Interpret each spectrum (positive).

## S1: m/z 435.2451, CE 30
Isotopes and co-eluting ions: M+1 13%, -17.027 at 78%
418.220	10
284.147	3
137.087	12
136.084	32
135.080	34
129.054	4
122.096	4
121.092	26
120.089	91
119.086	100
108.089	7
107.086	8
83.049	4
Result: Fragments with one fitting formula: 135.080 C9H11O+, 119.086 C9H11+, 107.086 C8H11+. No confident formula. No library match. tR 0.7 min.

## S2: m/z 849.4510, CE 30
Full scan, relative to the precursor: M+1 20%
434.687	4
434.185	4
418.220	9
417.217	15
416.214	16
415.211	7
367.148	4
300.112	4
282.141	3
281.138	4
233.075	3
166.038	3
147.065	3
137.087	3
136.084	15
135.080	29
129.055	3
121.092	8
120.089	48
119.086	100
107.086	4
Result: Fragments with one fitting formula: 135.080 C9H11O+, 119.086 C9H11+. No confident formula. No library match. tR 0.7 min.

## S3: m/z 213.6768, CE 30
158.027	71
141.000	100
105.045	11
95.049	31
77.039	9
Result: No confident formula. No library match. The spectrum may be mixed. tR 0.7 min.

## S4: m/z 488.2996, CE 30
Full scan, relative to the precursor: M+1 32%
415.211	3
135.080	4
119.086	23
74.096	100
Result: Fragments with one fitting formula: 119.086 C9H11+, 74.096 C4H12N+. Ranked ion formulas (unconfirmed): C28H42NO6+, score 0.24. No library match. tR 0.7 min.

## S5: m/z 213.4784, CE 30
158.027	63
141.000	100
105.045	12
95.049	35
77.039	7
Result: No confident formula. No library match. tR 0.7 min.

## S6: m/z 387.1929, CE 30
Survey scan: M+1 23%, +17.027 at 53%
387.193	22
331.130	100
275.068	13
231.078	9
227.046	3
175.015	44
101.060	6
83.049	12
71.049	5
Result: Tentative composition C21H27N2O5+. tR 0.7 min.

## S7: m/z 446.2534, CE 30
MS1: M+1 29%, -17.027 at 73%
429.227	12	C25H33O6+ (NH3 lost)
295.155	3
281.140	6
149.096	37	C10H13O+
147.065	7	C6H11O4+
135.080	42	C9H11O+
133.101	80	C10H13+
129.054	9	C6H9O3+
119.086	100	C9H11+
111.044	5	C6H7O2+
107.086	8	C8H11+
91.054	3
85.028	3
83.049	5	C5H7O+
Result: Ion C25H36NO6+, likely [M+NH4]+ of C25H32O6; structure open. tR 0.7 min.
Possible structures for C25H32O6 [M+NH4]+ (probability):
Cc1ccc(C2OC3COC(c4ccc(C(C)C)cc4)OC3C(C(O)CO)O2)cc1C (0.12)
Cc1ccc(C2OCC3OC(c4ccc(C(C)C)cc4)OC(C(O)CO)C3O2)cc1C (0.04)
something else (0.84)

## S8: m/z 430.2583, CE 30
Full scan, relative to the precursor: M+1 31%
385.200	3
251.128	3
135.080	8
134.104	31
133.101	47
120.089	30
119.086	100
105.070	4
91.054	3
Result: Fragments with one fitting formula: 135.080 C9H11O+, 133.101 C10H13+, 119.086 C9H11+. No confident formula. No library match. tR 0.7 min.

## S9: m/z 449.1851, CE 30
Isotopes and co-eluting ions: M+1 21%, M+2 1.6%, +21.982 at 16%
417.158	15	C19H31O6P2+ (CH4O lost)
361.096	6	C15H23O6P2+ (C5H12O lost)
353.188	4	C19H30O4P+ (CH5O3P lost)
243.018	71	C6H13O6P2+
213.008	9	C5H11O5P2+
211.051	4	C10H12O3P+
197.058	4
179.047	9	C6H12O4P+
165.031	32	C5H10O4P+
159.021	4	C6H8O3P+
149.036	8	C5H10O3P+
147.021	25	C5H8O3P+
117.010	100
97.005	13	CH6O3P+
85.028	15	C4H5O2+
83.049	40	C5H7O+
Result: Tentative composition C20H35O7P2+. tR 1.2 min.

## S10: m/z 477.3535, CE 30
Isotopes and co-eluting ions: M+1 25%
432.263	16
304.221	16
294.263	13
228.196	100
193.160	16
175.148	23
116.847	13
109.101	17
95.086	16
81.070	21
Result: Fragments with one fitting formula: 109.101 C8H13+, 95.086 C7H11+, 81.070 C6H9+. Ranked ion formulas (unconfirmed): C24H49N2O7+, score 0.27. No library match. tR 1.7 min.

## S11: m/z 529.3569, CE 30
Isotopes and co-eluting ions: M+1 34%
408.292	17
126.037	6	C6H8NS+
122.071	100	C6H8N3+
Result: Ion C30H49N4O2S+, likely [M]+ of C30H49N4O2S; structure open. Likely class: Diazines. tR 1.9 min.
Possible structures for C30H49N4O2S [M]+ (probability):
CCCCCCCCC=CCCCCCCCC(=O)OCCc1sc[n+](Cc2cnc(C)nc2N)c1C (in silico) (0.14)
something else (0.86)

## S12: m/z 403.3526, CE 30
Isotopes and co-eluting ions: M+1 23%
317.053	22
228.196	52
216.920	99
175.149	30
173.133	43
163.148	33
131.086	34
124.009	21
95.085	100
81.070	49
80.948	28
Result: Fragments with one fitting formula: 173.133 C13H17+, 163.148 C12H19+, 131.086 C10H11+, 95.085 C7H11+, 81.070 C6H9+. No confident formula. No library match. tR 2.0 min.

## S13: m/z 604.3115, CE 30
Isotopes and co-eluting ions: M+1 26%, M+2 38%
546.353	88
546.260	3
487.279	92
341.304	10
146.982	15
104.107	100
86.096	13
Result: Fragments with one fitting formula: 104.107 C5H14NO+, 86.096 C5H12N+. Possible markers: 104.107 (choline). No confident formula. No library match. tR 2.1 min.

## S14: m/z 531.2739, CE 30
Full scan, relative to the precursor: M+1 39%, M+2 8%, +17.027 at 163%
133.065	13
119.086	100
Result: Ranked ion formulas (unconfirmed): C33H39O6+, score 0.90. Assuming C33H39O6+: peaks explained: 133.065 C9H9O+, 119.086 C9H11+. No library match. tR 2.1 min.

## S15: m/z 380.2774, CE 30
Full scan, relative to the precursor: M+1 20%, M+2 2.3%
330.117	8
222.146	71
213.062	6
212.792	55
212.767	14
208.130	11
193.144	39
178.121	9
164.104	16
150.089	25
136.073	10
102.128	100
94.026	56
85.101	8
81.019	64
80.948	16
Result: Fragments with one fitting formula: 102.128 C6H16N+, 85.101 C6H13+. No confident formula. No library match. tR 2.2 min.

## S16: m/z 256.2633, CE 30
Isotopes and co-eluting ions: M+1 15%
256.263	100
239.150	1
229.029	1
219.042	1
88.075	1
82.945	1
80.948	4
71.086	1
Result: Tentative composition C16H34NO+. tR 2.3 min.

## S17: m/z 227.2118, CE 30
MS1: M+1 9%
227.212	12	C13H27N2O+ precursor
210.185	100	C13H24NO+ (NH3 lost)
210.161	3
192.146	3
174.136	9
164.152	4
108.089	3
96.089	4
95.086	7	C7H11+
83.085	3
82.073	3
81.070	7	C6H9+
Result: Ion C13H27N2O+, likely [M+H]+ of C13H26N2O; structure open. tR 2.8 min.

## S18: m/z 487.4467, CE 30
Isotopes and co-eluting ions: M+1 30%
102.128	100	C6H16N+
85.101	10	C6H13+
Result: Tentative composition C28H59N2O4+. tR 2.8 min.

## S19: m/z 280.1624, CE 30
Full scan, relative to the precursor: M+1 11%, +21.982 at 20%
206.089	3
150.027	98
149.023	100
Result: Tentatively Dibutyl phthalate, CCCCOC(=O)c1ccccc1C(=O)OCCCC or a related isomer (C16H22O4, [M+H]+). Likely class: Benzene and substituted derivatives. What was isolated is the M+1 isotope of that ion. tR 3.0 min.

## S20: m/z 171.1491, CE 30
171.149	100	C9H19N2O+ precursor
128.843	2
89.071	50	C3H9N2O+ (C6H10 lost)
88.910	2
83.085	7	C6H11+ (C3H8N2O lost)
72.044	28	C3H6NO+ (C6H13N lost)
Result: Ion C9H19N2O+, likely [M+H]+ of C9H18N2O; structure open. tR 3.0 min.
Possible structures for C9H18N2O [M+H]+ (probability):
3-Cyclohexyl-1,1-dimethylurea, CN(C)C(=O)NC1CCCCC1 (0.23)
something else (0.77)

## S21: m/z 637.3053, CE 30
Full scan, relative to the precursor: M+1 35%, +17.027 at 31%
637.305	100	C33H51O8P2+ precursor
581.243	17	C29H43O8P2+ (C4H8 lost)
525.180	1	C25H35O8P2+
449.149	19	C19H31O8P2+
393.086	2	C15H23O8P2+
369.183	1
337.026	1
271.206	2	C19H27O+
239.047	1	C11H12O4P+
227.047	1	C10H12O4P+
218.155	1
215.143	1	C15H19O+
147.117	4	C11H15+
91.054	1
83.049	6	C5H7O+
Result: Tentative composition C33H51O8P2+. tR 3.1 min.
Possible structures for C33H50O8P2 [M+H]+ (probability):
CC(C)(C)c1ccc(OP2(=O)OCC3(CO2)COP(=O)(Oc2ccc(C(C)(C)C)cc2C(C)(C)C)OC3)c(C(C)(C)C)c1 (0.41)
something else (0.59)

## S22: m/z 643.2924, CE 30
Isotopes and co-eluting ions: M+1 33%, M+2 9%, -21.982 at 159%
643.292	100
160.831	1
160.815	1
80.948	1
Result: Ion formula C33H50NaO7P2+; adduct and structure open. This ion alone may not settle the call. tR 3.6 min.

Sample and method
Organism: Homo sapiens
Mass spectrometer: Thermo Q Exactive HF hybrid Orbitrap
Sample: method: reversed phase C18, positive mode; treatment: fatty acid supplementation; material: iPSC-derived cardiomyocytes; genotype: HADHA mutant; time: 12 days; mass range: lowmz
Project: TFPa/HADHA is required for fatty acid beta-oxidation and cardiolipin re-modeling in human cardiomyocytes (part-I)
